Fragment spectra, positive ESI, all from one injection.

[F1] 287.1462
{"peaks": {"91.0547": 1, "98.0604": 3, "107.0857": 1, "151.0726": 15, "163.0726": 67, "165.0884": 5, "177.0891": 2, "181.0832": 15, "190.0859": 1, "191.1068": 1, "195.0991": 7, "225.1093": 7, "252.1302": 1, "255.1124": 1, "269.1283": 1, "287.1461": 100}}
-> Ion formula C12H24NaO6+; adduct and structure open. Another ion of the same compound would help confirm this. RT 298 s.

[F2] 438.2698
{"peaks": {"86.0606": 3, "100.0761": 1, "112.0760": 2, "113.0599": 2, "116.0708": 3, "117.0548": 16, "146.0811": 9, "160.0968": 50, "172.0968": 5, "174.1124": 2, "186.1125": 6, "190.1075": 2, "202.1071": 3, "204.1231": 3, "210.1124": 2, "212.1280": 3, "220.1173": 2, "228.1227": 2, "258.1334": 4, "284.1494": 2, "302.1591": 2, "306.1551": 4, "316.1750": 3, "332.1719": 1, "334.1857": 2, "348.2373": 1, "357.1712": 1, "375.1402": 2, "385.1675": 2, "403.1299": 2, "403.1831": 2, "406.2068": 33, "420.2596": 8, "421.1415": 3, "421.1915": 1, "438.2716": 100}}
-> Mass differences fit H2O to 420.2596. Low-mass fragments fit 172.0968 C8H14NO3+, 160.0968 C7H14NO3+, 146.0811 C6H12NO3+, 117.0548 C5H9O3+, 116.0708 C5H10NO2+, 86.0606 C4H8NO+. RT 301 s.

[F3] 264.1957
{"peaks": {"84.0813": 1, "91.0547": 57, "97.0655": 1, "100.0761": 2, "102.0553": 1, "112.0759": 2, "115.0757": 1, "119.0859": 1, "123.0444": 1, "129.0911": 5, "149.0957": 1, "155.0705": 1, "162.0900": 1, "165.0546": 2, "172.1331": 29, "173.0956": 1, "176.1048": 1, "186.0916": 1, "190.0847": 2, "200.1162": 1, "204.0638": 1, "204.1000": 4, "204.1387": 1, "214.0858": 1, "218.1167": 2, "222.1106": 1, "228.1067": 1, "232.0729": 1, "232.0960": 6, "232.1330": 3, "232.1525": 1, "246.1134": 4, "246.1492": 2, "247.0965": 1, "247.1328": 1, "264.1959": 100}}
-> Ion formula probably C16H26NO2+. Confidence 0.81. RT 302 s.
Peaks:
91.0547 C7H7+ (loss of C9H19NO2)
100.0761 C5H10NO+ (loss of C11H16O)
129.0911 C7H13O2+ (loss of C9H13N)
172.1331 C9H18NO2+ (loss of C7H8)
264.1959 C16H26NO2+ precursor

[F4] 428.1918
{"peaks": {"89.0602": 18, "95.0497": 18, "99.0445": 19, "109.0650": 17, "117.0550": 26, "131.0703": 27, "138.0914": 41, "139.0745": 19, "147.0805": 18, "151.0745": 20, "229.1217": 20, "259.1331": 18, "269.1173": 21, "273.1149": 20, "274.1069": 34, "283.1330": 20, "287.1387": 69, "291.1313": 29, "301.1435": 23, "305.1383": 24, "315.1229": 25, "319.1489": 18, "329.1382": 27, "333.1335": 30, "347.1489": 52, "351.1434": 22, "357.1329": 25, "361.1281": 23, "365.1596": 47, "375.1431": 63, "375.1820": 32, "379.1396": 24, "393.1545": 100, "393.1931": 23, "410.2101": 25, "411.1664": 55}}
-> Ion formula probably C20H30NO9+. This scan alone may not settle the call. Confidence 0.88. RT 302 s.
Peaks:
89.0602 C4H9O2+
95.0497 C6H7O+
99.0445 C5H7O2+
109.0650 C7H9O+
117.0550 C5H9O3+
131.0703 C6H11O3+
147.0805 C10H11O+
229.1217 C15H17O2+ (loss of C5H13NO7)
259.1331 C16H19O3+ (loss of C4H11NO6)
269.1173 C17H17O3+ (loss of C3H13NO6)
283.1330 C18H19O3+ (loss of C2H11NO6)
301.1435 C18H21O4+ (loss of C2H9NO5)
305.1383 C17H21O5+ (loss of C3H9NO4)
315.1229 C18H19O5+ (loss of C2H11NO4)
329.1382 C19H21O5+ (loss of CH9NO4)
333.1335 C18H21O6+ (loss of C2H9NO3)
347.1489 C19H23O6+ (loss of CH7NO3)
351.1434 C18H23O7+ (loss of C2H7NO2)
357.1329 C20H21O6+ (loss of H9NO3)
361.1281 C19H21O7+ (loss of CH9NO2)
365.1596 C19H25O7+ (loss of CH5NO2)
379.1396 C19H23O8+ (loss of CH7NO)
393.1545 C20H25O8+ (loss of H2O + NH3)
411.1664 C20H27O9+ (loss of NH3)

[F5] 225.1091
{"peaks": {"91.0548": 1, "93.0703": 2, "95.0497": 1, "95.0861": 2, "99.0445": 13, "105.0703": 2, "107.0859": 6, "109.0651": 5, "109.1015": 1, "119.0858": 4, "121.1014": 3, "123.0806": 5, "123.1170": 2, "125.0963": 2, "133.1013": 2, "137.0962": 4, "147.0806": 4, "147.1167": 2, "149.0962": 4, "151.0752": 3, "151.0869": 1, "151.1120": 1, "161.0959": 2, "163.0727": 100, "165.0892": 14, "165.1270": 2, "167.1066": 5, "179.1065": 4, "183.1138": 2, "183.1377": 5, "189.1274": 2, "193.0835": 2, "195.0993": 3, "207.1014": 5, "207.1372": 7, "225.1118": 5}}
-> Ion formula probably C10H18NaO4+. This spectrum alone may not be enough to confirm it. Confidence 0.69. RT 305 s.
Peaks:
99.0445 C5H7O2+ (loss of C5H11NaO2)
107.0859 C8H11+ (loss of C2H7NaO4)
109.0651 C7H9O+ (loss of C3H9NaO3)
123.0806 C8H11O+ (loss of C2H7NaO3)
163.0727 C8H12NaO2+ (loss of C2H6O2)
165.0892 C8H14NaO2+ (loss of C2H4O2)
167.1066 C10H15O2+ (loss of H3NaO2)
225.1118 C10H18NaO4+ precursor

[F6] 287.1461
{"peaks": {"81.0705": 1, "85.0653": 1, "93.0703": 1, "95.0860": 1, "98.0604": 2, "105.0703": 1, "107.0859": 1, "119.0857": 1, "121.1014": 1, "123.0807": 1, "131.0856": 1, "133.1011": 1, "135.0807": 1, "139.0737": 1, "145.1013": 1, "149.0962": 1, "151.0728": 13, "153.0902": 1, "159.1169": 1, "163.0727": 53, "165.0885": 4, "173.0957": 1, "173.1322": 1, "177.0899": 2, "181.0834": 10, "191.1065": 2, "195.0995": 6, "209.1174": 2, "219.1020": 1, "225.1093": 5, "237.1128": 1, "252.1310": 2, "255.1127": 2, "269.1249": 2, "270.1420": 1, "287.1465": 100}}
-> Ion formula probably C12H24NaO6+. Another ion of the same compound would help confirm this. RT 306 s.

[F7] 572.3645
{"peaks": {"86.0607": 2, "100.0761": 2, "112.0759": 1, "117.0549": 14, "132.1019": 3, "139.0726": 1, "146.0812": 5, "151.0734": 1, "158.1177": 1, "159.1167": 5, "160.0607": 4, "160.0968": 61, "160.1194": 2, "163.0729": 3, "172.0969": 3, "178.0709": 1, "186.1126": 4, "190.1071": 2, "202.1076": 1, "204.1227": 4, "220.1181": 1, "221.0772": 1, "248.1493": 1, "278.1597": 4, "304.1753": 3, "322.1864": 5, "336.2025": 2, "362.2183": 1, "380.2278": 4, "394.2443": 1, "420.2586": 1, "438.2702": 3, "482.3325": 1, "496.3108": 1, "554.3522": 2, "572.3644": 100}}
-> Tentative formulas, best first: C26H54NO12+, score 0.84. Under C26H54NO12+: main product ions: 438.2702 C20H40NO9+, 380.2278 C17H34NO8+, 322.1864 C14H28NO7+, 304.1753 C14H26NO6+, 278.1597 C12H24NO6+, 204.1227 C9H18NO4+, 186.1126 C9H16NO3+, 172.0969 C8H14NO3+, 160.0968 C7H14NO3+, 160.0607 C6H10NO4+, 159.1167 C12H15+, 146.0812 C6H12NO3+, 132.1019 C6H14NO2+, 117.0549 C5H9O3+. RT 306 s.

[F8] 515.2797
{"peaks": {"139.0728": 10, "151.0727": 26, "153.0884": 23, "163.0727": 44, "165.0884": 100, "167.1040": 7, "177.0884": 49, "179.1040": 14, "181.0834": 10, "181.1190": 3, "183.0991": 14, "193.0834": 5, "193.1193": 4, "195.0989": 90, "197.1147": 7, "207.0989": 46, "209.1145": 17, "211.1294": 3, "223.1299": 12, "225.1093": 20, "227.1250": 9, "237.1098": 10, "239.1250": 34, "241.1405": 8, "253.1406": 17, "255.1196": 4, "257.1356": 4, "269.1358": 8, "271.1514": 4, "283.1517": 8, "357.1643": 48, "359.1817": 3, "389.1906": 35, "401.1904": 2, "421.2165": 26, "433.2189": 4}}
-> Unknown. RT 308 s.

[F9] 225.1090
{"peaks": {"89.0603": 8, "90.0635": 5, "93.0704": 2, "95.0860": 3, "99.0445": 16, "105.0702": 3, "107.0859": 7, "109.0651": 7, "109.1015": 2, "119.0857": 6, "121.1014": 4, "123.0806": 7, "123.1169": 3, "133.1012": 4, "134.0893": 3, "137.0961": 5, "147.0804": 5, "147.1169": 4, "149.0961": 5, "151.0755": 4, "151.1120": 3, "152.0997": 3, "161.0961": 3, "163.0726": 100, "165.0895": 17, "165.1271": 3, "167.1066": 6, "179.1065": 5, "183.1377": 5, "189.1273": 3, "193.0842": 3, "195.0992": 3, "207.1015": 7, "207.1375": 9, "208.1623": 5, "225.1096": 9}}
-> Low-mass fragments fit 99.0445 C5H7O2+, 89.0603 C4H9O2+. RT 311 s.

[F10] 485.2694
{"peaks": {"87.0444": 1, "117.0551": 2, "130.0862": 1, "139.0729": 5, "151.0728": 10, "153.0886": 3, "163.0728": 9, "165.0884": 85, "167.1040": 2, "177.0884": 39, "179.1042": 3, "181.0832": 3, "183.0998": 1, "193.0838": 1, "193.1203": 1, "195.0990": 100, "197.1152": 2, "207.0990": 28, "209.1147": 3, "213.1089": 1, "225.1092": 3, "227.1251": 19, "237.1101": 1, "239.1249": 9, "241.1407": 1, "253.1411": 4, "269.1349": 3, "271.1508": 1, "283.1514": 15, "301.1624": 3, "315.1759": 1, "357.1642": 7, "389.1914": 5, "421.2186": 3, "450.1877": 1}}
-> Ion formula probably C20H41N2O11+. Another ion of the same compound would help confirm this. RT 312 s.

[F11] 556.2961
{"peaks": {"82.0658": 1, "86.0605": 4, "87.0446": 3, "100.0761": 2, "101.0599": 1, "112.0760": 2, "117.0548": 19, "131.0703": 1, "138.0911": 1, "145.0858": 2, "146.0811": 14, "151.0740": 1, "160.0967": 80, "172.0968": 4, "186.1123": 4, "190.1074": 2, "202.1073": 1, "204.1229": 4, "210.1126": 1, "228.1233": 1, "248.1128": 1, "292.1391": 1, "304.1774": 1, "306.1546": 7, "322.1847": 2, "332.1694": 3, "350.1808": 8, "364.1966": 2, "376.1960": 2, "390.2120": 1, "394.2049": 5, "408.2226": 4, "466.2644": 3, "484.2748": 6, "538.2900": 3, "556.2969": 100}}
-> Tentative formulas, best first: C24H46NO13+, score 0.87. Under C24H46NO13+: assigned ions: 484.2748 C21H42NO11+, 408.2226 C18H34NO9+, 350.1808 C15H28NO8+, 306.1546 C13H24NO7+, 204.1229 C9H18NO4+, 186.1123 C9H16NO3+, 172.0968 C8H14NO3+, 160.0967 C7H14NO3+, 117.0548 C5H9O3+. RT 315 s.

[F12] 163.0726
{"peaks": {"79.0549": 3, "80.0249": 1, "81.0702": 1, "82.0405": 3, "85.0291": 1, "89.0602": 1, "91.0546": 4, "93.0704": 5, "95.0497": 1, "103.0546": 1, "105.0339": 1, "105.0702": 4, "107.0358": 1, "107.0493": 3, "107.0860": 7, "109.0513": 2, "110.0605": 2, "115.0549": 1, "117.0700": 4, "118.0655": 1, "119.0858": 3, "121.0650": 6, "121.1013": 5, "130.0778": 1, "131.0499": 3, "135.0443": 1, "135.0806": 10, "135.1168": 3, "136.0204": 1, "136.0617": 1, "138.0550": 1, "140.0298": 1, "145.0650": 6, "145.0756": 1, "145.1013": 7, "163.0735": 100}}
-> Ion formula probably C6H7N6+. May be an in-source fragment. RT 319 s.

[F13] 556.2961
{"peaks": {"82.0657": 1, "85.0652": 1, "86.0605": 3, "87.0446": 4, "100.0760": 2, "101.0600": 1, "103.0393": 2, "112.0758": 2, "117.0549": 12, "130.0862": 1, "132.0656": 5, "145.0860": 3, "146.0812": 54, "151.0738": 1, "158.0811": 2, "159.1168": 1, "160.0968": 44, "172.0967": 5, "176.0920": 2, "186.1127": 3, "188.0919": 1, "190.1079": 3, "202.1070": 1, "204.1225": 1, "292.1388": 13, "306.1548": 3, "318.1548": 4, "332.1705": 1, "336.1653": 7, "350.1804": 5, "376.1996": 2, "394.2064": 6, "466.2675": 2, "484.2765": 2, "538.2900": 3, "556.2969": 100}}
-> Tentative formulas, best first: C24H46NO13+, score 0.88. Under C24H46NO13+: fragment formulas: 350.1804 C15H28NO8+, 336.1653 C14H26NO8+, 318.1548 C14H24NO7+, 306.1548 C13H24NO7+, 292.1388 C12H22NO7+, 190.1079 C8H16NO4+, 186.1127 C9H16NO3+, 172.0967 C8H14NO3+, 160.0968 C7H14NO3+, 158.0811 C7H12NO3+, 145.0860 C7H13O3+, 117.0549 C5H9O3+, 103.0393 C4H7O3+, 87.0446 C4H7O2+. RT 321 s.

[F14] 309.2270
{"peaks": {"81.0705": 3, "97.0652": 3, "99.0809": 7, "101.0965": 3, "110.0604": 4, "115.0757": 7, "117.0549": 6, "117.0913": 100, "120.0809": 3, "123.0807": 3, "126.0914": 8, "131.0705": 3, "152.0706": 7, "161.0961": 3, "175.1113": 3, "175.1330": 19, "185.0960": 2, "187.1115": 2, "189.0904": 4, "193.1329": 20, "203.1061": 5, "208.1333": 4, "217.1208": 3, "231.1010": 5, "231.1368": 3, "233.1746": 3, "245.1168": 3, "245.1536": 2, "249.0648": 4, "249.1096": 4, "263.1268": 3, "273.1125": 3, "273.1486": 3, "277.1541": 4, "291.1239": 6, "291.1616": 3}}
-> Likely formula C15H32O6 ([M+H]+, ion C15H33O6+). Confidence 0.77. RT 323 s.
Peaks:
99.0809 C6H11O+
115.0757 C6H11O2+ (loss of C9H22O4)
117.0549 C5H9O3+ (loss of C10H24O3)
117.0913 C6H13O2+ (loss of C9H20O4)
175.1330 C9H19O3+ (loss of C6H14O3)
Chance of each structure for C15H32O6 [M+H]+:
PPG (5), CC(O)COC(C)COC(C)COC(C)COC(C)CO: 0.15
other: 0.85

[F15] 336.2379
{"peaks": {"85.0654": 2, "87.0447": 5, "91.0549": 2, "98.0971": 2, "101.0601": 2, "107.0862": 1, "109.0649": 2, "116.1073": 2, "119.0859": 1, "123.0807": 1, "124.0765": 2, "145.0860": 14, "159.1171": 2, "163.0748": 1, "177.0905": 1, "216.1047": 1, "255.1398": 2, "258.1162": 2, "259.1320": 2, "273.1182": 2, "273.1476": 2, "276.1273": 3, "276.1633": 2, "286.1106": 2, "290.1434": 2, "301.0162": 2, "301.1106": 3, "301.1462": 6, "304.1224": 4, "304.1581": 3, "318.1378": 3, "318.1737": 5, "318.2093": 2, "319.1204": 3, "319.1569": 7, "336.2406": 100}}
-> Low-mass fragments fit 145.0860 C7H13O3+, 123.0807 C8H11O+, 119.0859 C9H11+, 116.1073 C6H14NO+, 109.0649 C7H9O+, 101.0601 C5H9O2+. RT 328 s.

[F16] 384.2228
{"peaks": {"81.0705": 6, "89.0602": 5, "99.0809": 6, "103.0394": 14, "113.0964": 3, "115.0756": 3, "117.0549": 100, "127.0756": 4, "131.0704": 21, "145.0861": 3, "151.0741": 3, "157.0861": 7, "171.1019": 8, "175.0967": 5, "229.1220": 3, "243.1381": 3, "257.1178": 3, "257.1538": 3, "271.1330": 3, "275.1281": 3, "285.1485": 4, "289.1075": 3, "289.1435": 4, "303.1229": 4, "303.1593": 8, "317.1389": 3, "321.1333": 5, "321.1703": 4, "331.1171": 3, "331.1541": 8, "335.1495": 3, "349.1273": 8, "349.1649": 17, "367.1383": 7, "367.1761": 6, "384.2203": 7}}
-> Likely formula C16H30O9 ([M+NH4]+, ion C16H34NO9+). Confidence 0.89. RT 329 s.
Peaks:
81.0705 C6H9+
89.0602 C4H9O2+
99.0809 C6H11O+
103.0394 C4H7O3+
117.0549 C5H9O3+
127.0756 C7H11O2+
131.0704 C6H11O3+
157.0861 C8H13O3+
171.1019 C9H15O3+
175.0967 C8H15O4+
384.2203 C16H34NO9+ precursor

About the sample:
Source given for the study: environmental samples
MS platform: Q Exactive
Preparation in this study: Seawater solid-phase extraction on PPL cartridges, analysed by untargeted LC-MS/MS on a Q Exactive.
Material: coastal sea water DOM
Extract: PPL solid-phase extraction
Data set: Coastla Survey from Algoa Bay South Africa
